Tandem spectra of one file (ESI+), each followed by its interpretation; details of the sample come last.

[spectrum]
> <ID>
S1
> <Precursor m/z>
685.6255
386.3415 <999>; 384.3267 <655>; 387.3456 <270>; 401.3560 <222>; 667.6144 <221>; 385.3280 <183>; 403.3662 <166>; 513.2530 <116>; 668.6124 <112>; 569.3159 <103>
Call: Precursor loses H2O to 667.6144. Candidate ion formulas, none certain: C44H81N2O3+ (score 0.55, explains 36%). Top candidate: [M+H]+ of C44H80N2O3. If C44H81N2O3+: main product ions: 667.6144 C44H79N2O2+, 386.3415 C26H44NO+, 384.3267 C26H42NO+. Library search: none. RT 666 s.

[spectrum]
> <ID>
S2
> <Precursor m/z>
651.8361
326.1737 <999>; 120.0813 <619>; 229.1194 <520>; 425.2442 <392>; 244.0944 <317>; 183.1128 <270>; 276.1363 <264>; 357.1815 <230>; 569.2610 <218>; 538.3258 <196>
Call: No confident formula. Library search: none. RT 309 s.

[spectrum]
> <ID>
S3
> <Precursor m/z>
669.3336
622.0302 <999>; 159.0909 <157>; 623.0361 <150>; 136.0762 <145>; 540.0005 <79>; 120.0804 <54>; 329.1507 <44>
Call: Small ions: 136.0762 C8H10NO+. No confident formula. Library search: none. RT 337 s.

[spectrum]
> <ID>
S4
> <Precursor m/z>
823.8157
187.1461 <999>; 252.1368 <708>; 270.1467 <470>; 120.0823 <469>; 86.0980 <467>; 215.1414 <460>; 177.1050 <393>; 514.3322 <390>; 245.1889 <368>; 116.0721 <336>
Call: No confident formula. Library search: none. RT 315 s.

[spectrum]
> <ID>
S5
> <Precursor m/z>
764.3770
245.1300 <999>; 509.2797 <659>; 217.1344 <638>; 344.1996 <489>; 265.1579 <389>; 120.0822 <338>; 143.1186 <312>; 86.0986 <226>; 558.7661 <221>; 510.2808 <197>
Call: Small ions: 143.1186 C7H15N2O+. No confident formula. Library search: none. RT 293 s.

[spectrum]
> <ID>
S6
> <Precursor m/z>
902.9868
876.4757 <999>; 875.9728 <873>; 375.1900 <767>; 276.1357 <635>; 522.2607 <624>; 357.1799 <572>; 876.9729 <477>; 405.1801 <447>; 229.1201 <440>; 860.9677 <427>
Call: No confident formula. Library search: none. RT 296 s.

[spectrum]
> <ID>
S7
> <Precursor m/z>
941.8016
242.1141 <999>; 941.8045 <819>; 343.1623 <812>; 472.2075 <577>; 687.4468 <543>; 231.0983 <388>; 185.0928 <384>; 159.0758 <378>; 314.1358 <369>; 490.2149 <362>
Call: No confident formula. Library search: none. RT 304 s.

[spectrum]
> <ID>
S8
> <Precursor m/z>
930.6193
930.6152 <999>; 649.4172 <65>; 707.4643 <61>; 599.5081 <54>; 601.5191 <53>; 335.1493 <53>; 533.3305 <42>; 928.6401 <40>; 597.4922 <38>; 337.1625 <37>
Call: No confident formula. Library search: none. RT 680 s.

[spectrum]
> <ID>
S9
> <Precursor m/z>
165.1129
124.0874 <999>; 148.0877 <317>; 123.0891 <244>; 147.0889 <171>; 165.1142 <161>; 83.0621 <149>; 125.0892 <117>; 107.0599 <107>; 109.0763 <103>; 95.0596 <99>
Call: Composition C8H13N4+; not identified further. A better scan would help confirm this. RT 787 s.
Peak assignments: 148.0877: C8H10N3+ (NH3 lost); 124.0874: C6H10N3+ (C2H3N lost); 109.0763: C6H9N2+ (C2H4N2 lost); 107.0599: C6H7N2+ (C2H6N2 lost); 95.0596: C5H7N2+ (C3H6N2 lost)

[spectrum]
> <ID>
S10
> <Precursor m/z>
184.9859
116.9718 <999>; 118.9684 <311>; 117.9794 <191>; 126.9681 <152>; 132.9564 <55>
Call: Reads as inorganic or metal-containing ion. RT 724 s.

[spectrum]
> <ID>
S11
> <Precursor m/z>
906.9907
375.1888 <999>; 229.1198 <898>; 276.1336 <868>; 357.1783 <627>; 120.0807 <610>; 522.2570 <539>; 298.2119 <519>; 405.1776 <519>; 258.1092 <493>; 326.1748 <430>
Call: No confident formula. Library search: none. RT 327 s.

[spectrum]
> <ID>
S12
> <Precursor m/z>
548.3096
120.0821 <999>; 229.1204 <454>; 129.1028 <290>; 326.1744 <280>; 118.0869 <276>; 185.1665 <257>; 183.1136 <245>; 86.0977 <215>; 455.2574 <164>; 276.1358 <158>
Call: Small ions: 118.0869 C5H12NO2+. No confident formula. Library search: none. RT 298 s.

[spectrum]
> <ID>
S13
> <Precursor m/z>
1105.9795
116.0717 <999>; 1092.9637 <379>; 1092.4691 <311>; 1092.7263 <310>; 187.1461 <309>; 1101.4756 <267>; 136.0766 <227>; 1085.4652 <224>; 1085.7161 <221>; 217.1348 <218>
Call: Small ions: 136.0766 C8H10NO+. No confident formula. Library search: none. RT 293 s.

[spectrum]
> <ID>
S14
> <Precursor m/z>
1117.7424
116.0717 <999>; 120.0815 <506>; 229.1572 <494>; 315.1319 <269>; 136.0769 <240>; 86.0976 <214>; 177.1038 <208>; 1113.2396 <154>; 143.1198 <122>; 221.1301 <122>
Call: No confident formula. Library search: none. RT 312 s.

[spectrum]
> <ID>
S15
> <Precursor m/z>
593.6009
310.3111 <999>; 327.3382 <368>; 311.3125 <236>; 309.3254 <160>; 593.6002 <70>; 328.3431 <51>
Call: Likely CCCCCCCCCCCCCCCCCC(=O)NCCNC(=O)CCCCCCCCCCCCCCCCC or a close isomer (C38H76N2O2, [M+H]+). Class: Fatty Acyls. RT 710 s.
Peak assignments: 593.6002: C38H77N2O2+ precursor; 327.3382: C20H43N2O+; 310.3111: C20H40NO+
Chance of each structure for C38H76N2O2 [M+H]+: 75% CCCCCCCCCCCCCCCCCC(=O)NCCNC(=O)CCCCCCCCCCCCCCCCC; 25% none of these

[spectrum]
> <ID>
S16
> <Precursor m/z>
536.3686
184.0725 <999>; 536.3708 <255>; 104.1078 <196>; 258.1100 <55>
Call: Tentatively the lipid LPC 19:1 (C27H54NO7P, [M+H]+). RT 447 s.
Peak assignments: 536.3708: C27H55NO7P+ precursor; 258.1100: C8H21NO6P+; 184.0725: C9H12O4+•; 104.1078: C5H14NO+

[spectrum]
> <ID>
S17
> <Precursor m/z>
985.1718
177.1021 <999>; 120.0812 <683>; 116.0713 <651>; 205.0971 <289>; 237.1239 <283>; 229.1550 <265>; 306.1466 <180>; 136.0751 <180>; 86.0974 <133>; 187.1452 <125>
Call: Small ions: 116.0713 C5H10NO2+. No confident formula. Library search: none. RT 325 s.

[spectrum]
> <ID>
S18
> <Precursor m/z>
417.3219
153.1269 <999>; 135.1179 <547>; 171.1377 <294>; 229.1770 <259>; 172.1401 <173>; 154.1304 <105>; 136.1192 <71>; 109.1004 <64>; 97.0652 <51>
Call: Tentative composition C23H45O6+. RT 449 s.
Peak assignments: 171.1377: C10H19O2+; 153.1269: C10H17O+; 135.1179: C10H15+; 109.1004: C8H13+; 97.0652: C6H9O+

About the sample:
Source given for the study: food metagenome
MS platform: maXis
Preparation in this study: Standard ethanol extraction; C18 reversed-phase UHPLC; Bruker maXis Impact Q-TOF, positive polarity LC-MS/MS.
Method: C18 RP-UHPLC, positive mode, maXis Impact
Extract: ethanol
Material: plant
Study: GFOP - Food - Plate12 fruit vegetable
